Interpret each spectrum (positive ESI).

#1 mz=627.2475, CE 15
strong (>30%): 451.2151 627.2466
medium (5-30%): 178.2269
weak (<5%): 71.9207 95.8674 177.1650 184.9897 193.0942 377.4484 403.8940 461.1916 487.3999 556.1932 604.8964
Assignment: Ion C24H44NaO17+, likely [M+Na]+ of C24H44O17; structure open. Another ion of the same compound would help confirm this. Confidence 0.74.
Peaks:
- 451.2151 C18H36NaO11+
- 627.2466 precursor

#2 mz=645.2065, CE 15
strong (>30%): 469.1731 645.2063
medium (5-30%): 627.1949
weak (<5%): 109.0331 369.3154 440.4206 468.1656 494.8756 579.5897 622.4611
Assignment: Mass differences fit H2O to 627.1949, C6H8O6 to 469.1731.

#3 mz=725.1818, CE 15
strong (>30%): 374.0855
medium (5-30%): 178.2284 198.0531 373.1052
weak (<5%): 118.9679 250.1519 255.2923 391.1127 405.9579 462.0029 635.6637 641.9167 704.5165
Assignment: Ion formula probably C32H34N2NaO16+. This scan alone may not settle the call. Confidence 0.83.
Peaks:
- 198.0531 C10H9NNaO2+
- 373.1052 C21H18NaO5+
- 374.0855 C16H17NNaO8+

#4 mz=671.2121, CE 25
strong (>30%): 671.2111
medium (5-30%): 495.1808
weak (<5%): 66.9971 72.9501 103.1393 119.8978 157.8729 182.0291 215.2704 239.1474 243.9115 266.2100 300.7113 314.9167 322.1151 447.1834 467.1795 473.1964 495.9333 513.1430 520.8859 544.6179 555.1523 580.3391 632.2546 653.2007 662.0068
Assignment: Mass differences fit H2O to 653.2007, C6H8O6 to 495.1808.

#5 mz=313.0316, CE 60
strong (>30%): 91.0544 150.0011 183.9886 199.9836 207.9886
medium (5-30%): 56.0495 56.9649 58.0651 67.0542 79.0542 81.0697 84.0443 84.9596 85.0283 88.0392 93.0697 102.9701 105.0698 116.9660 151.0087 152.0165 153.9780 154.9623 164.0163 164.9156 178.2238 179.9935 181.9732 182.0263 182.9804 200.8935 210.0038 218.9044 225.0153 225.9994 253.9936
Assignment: Ion C12H13N2O4S2+, likely [M+H]+ of C12H12N2O4S2; structure open. Confidence 0.85.
Peaks:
- 56.0495 C3H6N+
- 58.0651 C3H8N+
- 67.0542 C5H7+
- 79.0542 C6H7+
- 81.0697 C6H9+
- 84.0443 C4H6NO+
- 85.0283 C4H5O2+
- 88.0392 C3H6NO2+
- 91.0544 C7H7+
- 93.0697 C7H9+
- 105.0698 C8H9+
- 150.0011 C7H4NOS+
- 151.0087 C7H5NOS+•
- 152.0165 C7H6NOS+
- 153.9780 C6H4NS2+
- 164.0163 C8H6NOS+
- 179.9935 C8H6NS2+
- 181.9732 C7H4NOS2+
- 182.9804 C7H5NOS2+•
- 183.9886 C7H6NOS2+
- 199.9836 C7H6NO2S2+
- 207.9886 C9H6NOS2+
- 210.0038 C9H8NOS2+
- 225.0153 C9H9N2OS2+ (C3H4O3 lost)
- 225.9994 C9H8NO2S2+ (C3H5NO2 lost)
- 253.9936 C10H8NO3S2+ (C2H5NO lost)

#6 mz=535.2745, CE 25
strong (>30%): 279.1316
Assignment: Ion formula C24H40N4NaO8+; adduct and structure open. This scan alone may not settle the call. Confidence 0.95.
Peaks:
- 279.1316 C12H20N2NaO4+

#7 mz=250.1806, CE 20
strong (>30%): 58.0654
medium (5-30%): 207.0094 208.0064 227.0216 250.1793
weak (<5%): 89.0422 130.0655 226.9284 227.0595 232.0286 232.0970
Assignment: [M+H]+ of C15H23NO2; best candidate, uncertain: N,O-Desmethyltramadol, CN(C)CC1CCCCC1(O)c1cccc(O)c1. Confidence 0.70.
Peaks:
- 58.0654 C3H8N+
- 250.1793 precursor
Candidates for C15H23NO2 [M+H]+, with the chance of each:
- N,O-Desmethyltramadol, CN(C)CC1CCCCC1(O)c1cccc(O)c1 70%
- not listed 30%

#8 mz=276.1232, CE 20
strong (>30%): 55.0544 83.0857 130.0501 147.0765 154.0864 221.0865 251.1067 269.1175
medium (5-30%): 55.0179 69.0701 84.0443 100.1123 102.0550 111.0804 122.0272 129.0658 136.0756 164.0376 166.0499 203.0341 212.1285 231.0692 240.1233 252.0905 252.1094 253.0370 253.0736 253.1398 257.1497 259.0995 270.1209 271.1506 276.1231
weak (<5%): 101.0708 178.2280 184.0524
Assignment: Ion formula probably C15H18NO4+. This scan alone may not settle the call.

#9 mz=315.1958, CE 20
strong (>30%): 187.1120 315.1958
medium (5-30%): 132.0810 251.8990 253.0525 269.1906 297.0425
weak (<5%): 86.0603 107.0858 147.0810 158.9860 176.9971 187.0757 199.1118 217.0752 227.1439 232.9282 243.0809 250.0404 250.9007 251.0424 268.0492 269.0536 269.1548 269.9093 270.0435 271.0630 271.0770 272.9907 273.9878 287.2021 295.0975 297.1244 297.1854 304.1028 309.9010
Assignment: [M+H]+ of C20H26O3; a weak lead is CC(C)c1ccc2c(c1)C(=O)CC1C(C)(C(=O)O)CCCC21C or something close to it. Confidence 0.57.
Peaks:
- 147.0810 C10H11O+
- 187.0757 C12H11O2+
- 187.1120 C13H15O+
- 199.1118 C14H15O+
- 227.1439 C16H19O+ (C4H8O2 lost)
- 269.1548 C18H21O2+ (C2H6O lost)
- 269.1906 C19H25O+ (CH2O2 lost)
- 297.1854 C20H25O2+ (H2O lost)
- 315.1958 precursor
Candidates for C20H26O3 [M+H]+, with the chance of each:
- CC(C)c1ccc2c(c1)C(=O)CC1C(C)(C(=O)O)CCCC21C 43%
- not listed 57%

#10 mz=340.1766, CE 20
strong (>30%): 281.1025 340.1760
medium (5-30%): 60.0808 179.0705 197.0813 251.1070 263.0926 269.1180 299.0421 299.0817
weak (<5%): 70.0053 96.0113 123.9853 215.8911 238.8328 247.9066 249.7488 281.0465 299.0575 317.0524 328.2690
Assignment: Ion formula probably C17H26NO6+. Confidence 0.69.
Peaks:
- 60.0808 C3H10N+
- 179.0705 C10H11O3+
- 197.0813 C10H13O4+
- 251.1070 C17H15O2+ (H11NO4 lost)
- 263.0926 C14H15O5+ (C3H11NO lost)
- 269.1180 C17H17O3+ (H9NO3 lost)
- 281.1025 C14H17O6+ (C3H9N lost)
- 340.1760 precursor

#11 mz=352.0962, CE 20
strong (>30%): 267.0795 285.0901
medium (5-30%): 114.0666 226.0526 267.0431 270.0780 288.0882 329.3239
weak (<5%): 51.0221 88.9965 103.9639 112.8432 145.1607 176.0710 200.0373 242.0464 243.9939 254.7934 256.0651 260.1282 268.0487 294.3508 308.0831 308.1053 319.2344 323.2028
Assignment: Ranked ion formulas (unconfirmed): C18H15ClN5O+, score 0.60. If right, neutral C18H14ClN5O, [M+H]+. Under C18H15ClN5O+: peaks explained: 288.0882 C16H10N5O+, 285.0901 C15H14ClN4+, 267.0431 C14H8ClN4+, 114.0666 C4H8N3O+.

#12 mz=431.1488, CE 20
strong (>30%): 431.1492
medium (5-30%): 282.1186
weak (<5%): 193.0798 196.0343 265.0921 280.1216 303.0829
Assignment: Ranked ion formulas (unconfirmed): C18H27N2O8S+, score 0.78. Under C18H27N2O8S+: fragments: 282.1186 C10H20NO8+, 280.1216 C11H22NO5S+, 265.0921 C10H17O8+, 193.0798 C10H13N2S+.

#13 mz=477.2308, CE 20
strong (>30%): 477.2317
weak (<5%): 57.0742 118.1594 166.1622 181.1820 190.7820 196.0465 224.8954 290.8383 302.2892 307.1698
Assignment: Ion formula probably C29H34ClN2O2+.

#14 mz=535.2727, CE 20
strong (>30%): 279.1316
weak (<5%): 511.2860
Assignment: Ion formula probably C24H40N4NaO8+. This scan alone may not settle the call. Confidence 0.83.
Peaks:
- 279.1316 C12H20N2NaO4+

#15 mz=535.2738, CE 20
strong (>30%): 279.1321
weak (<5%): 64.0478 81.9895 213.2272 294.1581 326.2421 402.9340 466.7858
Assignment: Ion formula C24H40N4NaO8+; adduct and structure open. This scan alone may not settle the call. Confidence 0.95.
Peaks:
- 279.1321 C12H20N2NaO4+

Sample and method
Species named by the depositors: Homo sapiens
Dataset: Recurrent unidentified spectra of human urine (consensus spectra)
